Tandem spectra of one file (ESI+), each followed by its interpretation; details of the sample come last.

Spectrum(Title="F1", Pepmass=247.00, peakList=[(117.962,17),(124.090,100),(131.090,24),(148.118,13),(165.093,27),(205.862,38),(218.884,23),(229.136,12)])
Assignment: Likely inorganic or metal-containing ion. A better scan would help confirm this. Retention time: 18.0 min.

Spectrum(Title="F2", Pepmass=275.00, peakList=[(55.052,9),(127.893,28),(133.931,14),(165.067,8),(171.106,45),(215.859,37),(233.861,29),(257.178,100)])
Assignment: Likely inorganic or metal-containing ion. A better scan would help confirm this. Retention time: 18.0 min.

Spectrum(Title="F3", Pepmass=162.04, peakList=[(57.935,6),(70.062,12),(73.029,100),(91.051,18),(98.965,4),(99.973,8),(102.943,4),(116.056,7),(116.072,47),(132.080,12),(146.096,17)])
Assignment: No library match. Formula: undetermined. Retention time: 18.0 min.

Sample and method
Species: Mus musculus
MS platform: ABI Sciex 5600 TripleTOF
Study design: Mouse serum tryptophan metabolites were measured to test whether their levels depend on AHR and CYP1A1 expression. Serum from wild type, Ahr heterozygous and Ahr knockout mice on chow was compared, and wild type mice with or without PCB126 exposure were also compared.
Genotype: Ahr knockout (Ahr-/-)
Material: serum
Treatment: none (chow diet)
This injection: chromatography: Reversed phase; ACQUITY UPLC BEH C18 (100 x 2.1mm,1.7um)
Study: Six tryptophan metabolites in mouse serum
